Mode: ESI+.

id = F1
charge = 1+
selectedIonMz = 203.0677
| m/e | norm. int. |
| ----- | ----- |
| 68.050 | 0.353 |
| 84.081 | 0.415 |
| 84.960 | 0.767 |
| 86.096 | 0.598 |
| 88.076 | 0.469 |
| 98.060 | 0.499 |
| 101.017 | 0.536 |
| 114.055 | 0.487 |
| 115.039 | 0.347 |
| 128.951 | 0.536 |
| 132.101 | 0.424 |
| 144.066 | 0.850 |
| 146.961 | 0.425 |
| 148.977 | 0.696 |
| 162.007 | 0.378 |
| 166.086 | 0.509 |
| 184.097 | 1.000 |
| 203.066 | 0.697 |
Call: Low-mass fragments fit 144.066 C6H10NO3+, 115.039 C5H7O3+, 114.055 C5H8NO2+, 98.060 C5H8NO+, 88.076 C4H10NO+, 86.096 C5H12N+, 84.081 C5H10N+, 68.050 C4H6N+. Possible markers: 86.096 (leucine or isoleucine immonium), 84.081 (lysine or pipecolate immonium). No formula scored well. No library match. It comes off at 0.5 min.

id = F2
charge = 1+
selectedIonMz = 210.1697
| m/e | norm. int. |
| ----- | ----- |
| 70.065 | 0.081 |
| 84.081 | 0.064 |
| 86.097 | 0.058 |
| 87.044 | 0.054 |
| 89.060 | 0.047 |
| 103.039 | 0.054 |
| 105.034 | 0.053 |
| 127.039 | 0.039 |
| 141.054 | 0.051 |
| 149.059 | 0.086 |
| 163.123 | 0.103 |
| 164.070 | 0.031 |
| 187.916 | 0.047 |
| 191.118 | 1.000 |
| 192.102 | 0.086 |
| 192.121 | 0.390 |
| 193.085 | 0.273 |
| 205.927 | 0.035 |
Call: Ion formula probably C9H24NO4+. This spectrum alone may not be enough to confirm it. It comes off at 0.5 min.

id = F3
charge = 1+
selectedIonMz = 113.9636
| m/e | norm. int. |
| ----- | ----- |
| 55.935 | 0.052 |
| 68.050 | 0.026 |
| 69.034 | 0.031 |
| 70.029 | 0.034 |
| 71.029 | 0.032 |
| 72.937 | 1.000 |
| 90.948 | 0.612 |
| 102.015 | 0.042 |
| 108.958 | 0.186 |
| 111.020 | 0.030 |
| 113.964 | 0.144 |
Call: Likely iron adduct ion: FeC2H4NO+. Estimated probability 0.97. It comes off at 0.6 min.

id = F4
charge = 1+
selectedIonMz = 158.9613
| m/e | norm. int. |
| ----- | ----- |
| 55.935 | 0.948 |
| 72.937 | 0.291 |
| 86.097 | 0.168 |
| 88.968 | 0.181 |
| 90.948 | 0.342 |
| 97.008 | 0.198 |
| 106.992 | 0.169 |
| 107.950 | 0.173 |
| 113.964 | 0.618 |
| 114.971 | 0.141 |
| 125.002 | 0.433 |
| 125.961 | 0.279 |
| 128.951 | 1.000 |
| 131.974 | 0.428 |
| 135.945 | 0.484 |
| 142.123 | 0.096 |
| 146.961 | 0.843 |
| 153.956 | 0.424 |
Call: Likely inorganic or metal-containing ion. Estimated probability 0.80. It comes off at 0.6 min.

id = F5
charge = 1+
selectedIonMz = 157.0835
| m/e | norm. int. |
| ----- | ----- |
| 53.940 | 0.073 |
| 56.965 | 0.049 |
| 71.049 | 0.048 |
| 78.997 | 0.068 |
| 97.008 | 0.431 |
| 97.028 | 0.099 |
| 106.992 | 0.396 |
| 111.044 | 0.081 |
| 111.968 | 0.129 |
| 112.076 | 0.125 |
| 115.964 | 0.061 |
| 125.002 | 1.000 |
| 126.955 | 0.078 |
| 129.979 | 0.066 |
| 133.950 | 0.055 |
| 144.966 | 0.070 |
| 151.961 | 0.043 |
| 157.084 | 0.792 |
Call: Ion formula probably C6H14NaO3+. Much of the strong signal is not assigned to this ion. It comes off at 0.6 min.

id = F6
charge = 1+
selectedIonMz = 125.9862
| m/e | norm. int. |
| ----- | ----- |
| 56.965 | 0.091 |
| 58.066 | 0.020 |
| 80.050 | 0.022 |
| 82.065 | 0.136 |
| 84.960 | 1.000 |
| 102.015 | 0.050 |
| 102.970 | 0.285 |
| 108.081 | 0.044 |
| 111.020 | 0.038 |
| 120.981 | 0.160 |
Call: Likely calcium adduct ion: CaC3H4NO2+. Estimated probability 0.65. It comes off at 0.6 min.

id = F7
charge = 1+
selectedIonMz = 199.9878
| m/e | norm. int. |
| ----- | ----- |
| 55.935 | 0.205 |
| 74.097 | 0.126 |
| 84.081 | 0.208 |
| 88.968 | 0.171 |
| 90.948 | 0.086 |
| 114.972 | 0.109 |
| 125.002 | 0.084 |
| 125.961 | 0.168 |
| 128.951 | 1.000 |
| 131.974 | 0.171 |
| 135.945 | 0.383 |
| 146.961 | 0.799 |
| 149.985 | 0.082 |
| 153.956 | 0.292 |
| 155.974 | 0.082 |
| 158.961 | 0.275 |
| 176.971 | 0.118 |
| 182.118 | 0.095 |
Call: Likely inorganic or metal-containing ion. Estimated probability 0.80. It comes off at 0.6 min.

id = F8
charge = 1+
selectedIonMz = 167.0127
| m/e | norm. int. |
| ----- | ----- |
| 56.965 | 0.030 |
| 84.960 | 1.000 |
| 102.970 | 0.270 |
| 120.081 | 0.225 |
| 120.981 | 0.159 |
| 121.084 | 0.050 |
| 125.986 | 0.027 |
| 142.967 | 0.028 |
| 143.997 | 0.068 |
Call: Likely calcium adduct ion: CaC5H7N2O2+. Estimated probability 0.86. It comes off at 0.6 min.

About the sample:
Organism: Homo sapiens
Acquired on: Q Exactive
Material: saliva
Extract: 80% methanol
Time: 16:00 h
Title: SEED - Saliva Dataset
